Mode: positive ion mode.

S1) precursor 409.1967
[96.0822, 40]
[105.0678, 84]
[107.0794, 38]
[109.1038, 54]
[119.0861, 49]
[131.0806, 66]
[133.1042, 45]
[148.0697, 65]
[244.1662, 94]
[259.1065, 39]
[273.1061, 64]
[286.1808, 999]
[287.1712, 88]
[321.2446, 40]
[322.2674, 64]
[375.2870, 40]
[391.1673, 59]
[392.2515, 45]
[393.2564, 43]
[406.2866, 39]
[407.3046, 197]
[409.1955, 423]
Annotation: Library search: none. Formula candidates: C19H26N6NaO3+ (score 0.26, explains 54%). Small ions: 131.0806 C5H11N2O2+. Observed at 21.5 min.

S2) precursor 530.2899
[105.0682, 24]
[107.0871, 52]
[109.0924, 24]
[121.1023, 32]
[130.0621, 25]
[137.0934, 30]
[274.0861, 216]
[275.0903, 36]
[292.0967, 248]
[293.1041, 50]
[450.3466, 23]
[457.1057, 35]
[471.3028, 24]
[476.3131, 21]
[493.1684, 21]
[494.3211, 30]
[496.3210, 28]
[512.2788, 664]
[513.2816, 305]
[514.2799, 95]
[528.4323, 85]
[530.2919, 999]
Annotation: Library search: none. Formula: undetermined. Mass differences fit H2O to 512.2788. Observed at 21.5 min.

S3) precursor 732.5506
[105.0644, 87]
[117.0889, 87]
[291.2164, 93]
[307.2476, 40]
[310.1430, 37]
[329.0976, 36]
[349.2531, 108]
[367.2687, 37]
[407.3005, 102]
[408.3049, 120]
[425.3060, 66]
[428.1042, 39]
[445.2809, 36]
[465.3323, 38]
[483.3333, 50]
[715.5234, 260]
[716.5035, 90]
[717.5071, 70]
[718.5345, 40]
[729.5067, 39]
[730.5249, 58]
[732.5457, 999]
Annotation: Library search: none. Formula candidates: C42H74N3O7+ (score 0.34, explains 77%). Mass differences fit NH3 to 715.5234. Small ions: 105.0644 C3H9N2O2+. Observed at 21.5 min.

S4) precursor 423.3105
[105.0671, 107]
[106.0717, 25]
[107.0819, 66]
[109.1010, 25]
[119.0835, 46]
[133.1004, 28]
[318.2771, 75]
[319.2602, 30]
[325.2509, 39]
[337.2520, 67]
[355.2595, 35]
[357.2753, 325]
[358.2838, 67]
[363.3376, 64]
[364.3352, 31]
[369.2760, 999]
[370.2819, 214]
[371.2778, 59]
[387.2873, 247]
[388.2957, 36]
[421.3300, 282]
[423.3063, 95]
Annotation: Tentatively COC(=O)CCC(C)C1CCC2C3C(O)C(O)C4CC(O)CCC4(C)C3CCC12C or a related isomer (C25H42O5, [M+H]+). Likely class: Steroids and steroid derivatives. Observed at 21.6 min.
Peak formulas, by exact mass: m/z 337.2520 C24H33O+ (loss of CH10O4); m/z 357.2753 C24H37O2+ (loss of CH6O3); m/z 369.2760 C25H37O2+ (loss of 3 H2O); m/z 387.2873 C25H39O3+ (loss of 2 H2O); m/z 423.3063 C25H43O5+ precursor

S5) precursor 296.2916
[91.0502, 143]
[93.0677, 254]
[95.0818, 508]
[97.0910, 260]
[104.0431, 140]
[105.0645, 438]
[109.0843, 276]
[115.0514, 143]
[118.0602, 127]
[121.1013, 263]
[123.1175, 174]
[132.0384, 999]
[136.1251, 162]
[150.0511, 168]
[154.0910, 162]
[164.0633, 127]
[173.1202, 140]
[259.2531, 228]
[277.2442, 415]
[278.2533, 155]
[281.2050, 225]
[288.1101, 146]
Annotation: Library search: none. Formula: undetermined. Observed at 21.7 min.

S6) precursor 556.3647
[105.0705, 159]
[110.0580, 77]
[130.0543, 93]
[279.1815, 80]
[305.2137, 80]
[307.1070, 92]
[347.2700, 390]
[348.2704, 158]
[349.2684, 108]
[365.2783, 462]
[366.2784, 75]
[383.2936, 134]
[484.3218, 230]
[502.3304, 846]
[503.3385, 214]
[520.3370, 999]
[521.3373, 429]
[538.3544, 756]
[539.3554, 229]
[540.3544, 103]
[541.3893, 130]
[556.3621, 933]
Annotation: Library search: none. Formula: undetermined. Mass differences fit H2O to 538.3544, 3 H2O to 502.3304. Small ions: 105.0705 C8H9+. Observed at 21.8 min.

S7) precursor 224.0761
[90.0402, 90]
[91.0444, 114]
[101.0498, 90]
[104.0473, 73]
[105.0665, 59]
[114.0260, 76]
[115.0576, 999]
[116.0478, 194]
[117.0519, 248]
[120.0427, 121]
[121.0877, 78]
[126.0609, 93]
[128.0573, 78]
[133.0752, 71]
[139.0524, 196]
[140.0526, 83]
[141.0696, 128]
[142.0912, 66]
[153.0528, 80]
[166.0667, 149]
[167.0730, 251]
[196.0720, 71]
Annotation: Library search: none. Formula: undetermined. Observed at 21.9 min.

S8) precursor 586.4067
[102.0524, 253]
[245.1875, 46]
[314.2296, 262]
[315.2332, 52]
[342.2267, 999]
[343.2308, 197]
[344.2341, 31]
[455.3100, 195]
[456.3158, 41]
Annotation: Ion formula probably C30H56N3O8+. Observed at 21.9 min.
Peak formulas, by exact mass: m/z 314.2296 C17H32NO4+; m/z 342.2267 C18H32NO5+

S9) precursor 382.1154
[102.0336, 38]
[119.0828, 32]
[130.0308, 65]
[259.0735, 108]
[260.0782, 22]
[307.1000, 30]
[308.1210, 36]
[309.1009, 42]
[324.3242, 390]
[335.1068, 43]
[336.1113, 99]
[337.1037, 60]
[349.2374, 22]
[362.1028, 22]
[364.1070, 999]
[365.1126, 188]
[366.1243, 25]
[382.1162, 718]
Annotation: C23H16N3O3+; most likely C23H15N3O3 as [M+H]+. No structure assigned. Observed at 21.9 min.
Peak formulas, by exact mass: m/z 259.0735 C18H11O2+ (loss of C5H5N3O); m/z 309.1009 C21H13N2O+ (loss of C2H3NO2); m/z 336.1113 C22H14N3O+ (loss of CH2O2); m/z 364.1070 C23H14N3O2+ (loss of H2O); m/z 382.1162 C23H16N3O3+ precursor

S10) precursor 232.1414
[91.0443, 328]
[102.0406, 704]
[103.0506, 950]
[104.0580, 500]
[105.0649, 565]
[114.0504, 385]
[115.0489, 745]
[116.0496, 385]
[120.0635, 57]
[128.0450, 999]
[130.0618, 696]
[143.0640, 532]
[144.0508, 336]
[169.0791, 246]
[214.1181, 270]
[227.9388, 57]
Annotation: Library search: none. Formula: undetermined. Small ions: 105.0649 C3H9N2O2+. Observed at 22.0 min.

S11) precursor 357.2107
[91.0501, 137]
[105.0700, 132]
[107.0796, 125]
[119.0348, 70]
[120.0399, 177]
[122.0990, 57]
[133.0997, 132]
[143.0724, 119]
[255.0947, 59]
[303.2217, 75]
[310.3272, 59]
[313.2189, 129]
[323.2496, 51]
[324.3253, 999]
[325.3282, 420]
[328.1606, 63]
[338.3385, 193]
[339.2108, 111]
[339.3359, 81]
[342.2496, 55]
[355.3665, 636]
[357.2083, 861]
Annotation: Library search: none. Formula: undetermined. Mass differences fit CO2 to 313.2189. Small ions: 105.0700 C8H9+. Observed at 22.0 min.

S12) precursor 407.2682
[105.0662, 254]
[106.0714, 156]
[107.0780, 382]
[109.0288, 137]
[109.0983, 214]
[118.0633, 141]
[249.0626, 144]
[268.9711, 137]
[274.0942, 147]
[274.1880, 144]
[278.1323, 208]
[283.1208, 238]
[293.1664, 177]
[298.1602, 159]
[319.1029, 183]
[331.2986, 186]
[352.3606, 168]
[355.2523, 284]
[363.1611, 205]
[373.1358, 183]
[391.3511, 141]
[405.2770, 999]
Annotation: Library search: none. Formula: undetermined. Small ions: 109.0288 C6H5O2+. Observed at 22.0 min.

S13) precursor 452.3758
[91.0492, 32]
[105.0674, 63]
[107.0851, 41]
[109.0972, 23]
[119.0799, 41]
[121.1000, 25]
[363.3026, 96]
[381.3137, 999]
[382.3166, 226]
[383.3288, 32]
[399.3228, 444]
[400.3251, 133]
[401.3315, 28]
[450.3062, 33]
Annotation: Ion formula probably C27H50NO4+. Observed at 22.1 min.
Peak formulas, by exact mass: m/z 107.0851 C8H11+; m/z 363.3026 C27H39+ (loss of H11NO4); m/z 381.3137 C27H41O+ (loss of H9NO3); m/z 399.3228 C27H43O2+ (loss of 2 H2O + NH3)
Possible structures for C27H46O4 [M+NH4]+ (probability): 0.04 7alpha,12alpha,24-trihydroxy-5beta-cholestan-3-one, CC(C)C(O)CCC(C)C1CCC2C3C(O)CC4CC(=O)CCC4(C)C3CC(O)C12C; 0.04 5alpha-Cholest-25-ene-3alpha,7alpha,12alpha,26-tetrol, CC(=CO)CCCC(C)C1CCC2C3C(O)CC4CC(O)CCC4(C)C3CC(O)C12C; 0.03 3alpha,12alpha,25-Trihydroxy-5beta-cholestan-7-one, CC(CCCC(C)(C)O)C1CCC2C3C(=O)CC4CC(O)CCC4(C)C3CC(O)C12C; 0.89 none of these

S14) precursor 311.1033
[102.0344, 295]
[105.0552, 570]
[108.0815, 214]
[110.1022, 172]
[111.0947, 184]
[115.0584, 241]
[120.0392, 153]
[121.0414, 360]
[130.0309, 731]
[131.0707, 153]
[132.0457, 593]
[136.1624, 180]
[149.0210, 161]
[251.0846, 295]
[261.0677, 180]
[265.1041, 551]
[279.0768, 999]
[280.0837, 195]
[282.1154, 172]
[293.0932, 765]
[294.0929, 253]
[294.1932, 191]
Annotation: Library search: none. Formula: undetermined. Mass differences fit H2O to 293.0932, CH4O to 279.0768. Small ions: 102.0344 C7H4N+. Observed at 22.1 min.

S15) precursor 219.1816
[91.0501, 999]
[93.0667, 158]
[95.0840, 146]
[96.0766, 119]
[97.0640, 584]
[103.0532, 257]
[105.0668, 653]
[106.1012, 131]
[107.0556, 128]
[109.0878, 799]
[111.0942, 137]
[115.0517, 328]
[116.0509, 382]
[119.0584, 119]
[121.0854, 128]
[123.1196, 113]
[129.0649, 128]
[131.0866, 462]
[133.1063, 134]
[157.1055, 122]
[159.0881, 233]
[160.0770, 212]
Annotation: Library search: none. Formula: undetermined. Observed at 22.1 min.

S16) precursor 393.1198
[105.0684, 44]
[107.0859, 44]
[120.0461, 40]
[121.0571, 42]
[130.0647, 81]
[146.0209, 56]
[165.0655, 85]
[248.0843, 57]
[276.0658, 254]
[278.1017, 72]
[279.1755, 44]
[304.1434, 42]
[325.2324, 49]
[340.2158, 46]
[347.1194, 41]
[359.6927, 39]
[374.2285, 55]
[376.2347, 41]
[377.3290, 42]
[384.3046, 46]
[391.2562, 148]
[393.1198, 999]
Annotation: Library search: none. Formula: undetermined. Small ions: 130.0647 C9H8N+, 107.0859 C8H11+. Commonly read as 130.0647 (indole methylene), though other structures fit. Observed at 22.1 min.

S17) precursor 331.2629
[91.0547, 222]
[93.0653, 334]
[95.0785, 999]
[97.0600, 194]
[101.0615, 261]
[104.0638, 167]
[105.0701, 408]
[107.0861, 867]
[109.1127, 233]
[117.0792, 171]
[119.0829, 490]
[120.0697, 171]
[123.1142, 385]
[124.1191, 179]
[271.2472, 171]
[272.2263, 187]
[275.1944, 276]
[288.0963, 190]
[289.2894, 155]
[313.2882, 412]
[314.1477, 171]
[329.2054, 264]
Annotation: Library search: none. Formula: undetermined. Small ions: 107.0861 C8H11+, 105.0701 C8H9+, 91.0547 C7H7+. Commonly read as 91.0547 (benzyl or tropylium), though other structures fit. Observed at 22.2 min.

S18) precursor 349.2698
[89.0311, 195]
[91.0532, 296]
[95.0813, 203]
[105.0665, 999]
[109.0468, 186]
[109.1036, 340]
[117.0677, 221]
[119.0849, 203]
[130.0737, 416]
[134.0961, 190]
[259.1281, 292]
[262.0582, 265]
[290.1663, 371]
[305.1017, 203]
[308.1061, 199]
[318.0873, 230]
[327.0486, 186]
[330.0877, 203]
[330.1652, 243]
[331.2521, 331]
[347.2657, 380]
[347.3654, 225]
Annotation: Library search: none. Formula: undetermined. Small ions: 134.0961 C9H12N+, 119.0849 C9H11+, 91.0532 C7H7+. Commonly read as 91.0532 (benzyl or tropylium), though other structures fit. Observed at 22.2 min.

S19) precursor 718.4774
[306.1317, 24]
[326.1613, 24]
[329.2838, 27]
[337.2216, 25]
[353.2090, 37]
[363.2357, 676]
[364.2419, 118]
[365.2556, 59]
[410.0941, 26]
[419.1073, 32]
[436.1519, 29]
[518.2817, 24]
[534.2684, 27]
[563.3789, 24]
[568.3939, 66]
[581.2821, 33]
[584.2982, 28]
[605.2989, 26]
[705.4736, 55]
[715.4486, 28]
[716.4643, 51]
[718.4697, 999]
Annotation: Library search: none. Formula candidates: C41H69NO7P+ (score 0.09, explains 77%). Observed at 22.4 min.

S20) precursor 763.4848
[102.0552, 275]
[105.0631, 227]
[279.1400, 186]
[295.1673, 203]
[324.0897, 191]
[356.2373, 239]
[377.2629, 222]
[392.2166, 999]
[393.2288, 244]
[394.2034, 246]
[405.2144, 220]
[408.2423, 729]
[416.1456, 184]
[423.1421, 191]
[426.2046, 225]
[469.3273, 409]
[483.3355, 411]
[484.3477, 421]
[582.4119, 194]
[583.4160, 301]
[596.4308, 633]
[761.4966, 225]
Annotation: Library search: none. Formula: undetermined. Mass differences fit C6H12O6 to 583.4160. Small ions: 102.0552 C4H8NO2+. Observed at 22.4 min.

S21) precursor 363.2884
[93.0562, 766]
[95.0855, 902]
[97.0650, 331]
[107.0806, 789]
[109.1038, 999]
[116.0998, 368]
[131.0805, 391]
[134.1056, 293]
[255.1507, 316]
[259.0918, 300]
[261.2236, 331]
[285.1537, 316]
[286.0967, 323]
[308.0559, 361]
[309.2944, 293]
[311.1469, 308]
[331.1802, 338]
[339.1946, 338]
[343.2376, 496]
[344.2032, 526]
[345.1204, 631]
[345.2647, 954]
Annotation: Ion formula probably C23H39O3+. This ion alone may not settle the call. Much of the strong signal is not assigned to this ion. Observed at 22.5 min.

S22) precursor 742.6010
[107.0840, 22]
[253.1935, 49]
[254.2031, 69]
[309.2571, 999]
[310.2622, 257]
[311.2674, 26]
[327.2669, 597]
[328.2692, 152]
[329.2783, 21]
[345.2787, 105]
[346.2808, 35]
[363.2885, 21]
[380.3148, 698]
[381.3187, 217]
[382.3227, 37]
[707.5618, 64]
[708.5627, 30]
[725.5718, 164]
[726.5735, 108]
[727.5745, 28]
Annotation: Ion formula probably C46H80NO6+. This ion alone may not settle the call. Observed at 22.6 min.
Peak formulas, by exact mass: m/z 253.1935 C19H25+; m/z 309.2571 C23H33+; m/z 327.2669 C23H35O+; m/z 345.2787 C23H37O2+; m/z 380.3148 C23H42NO3+; m/z 707.5618 C46H75O5+ (loss of H2O + NH3); m/z 725.5718 C46H77O6+ (loss of NH3); m/z 726.5735 C46H78O6+•

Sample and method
Organism: Streptomyces
Acquired on: micrOTOF-Q II
Study design: Marine bacteria isolates were grown in A1 liquid medium and extracted with ethyl acetate for molecular networking. Isolates are annotated with insecticidal and cytotoxic activity and origin.
Insecticidal activity class: C
Method: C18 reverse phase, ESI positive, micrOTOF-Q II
Material: bacterial culture extract
Setting: deep sea
Extract: ethyl acetate
Medium: A1 liquid medium
Title: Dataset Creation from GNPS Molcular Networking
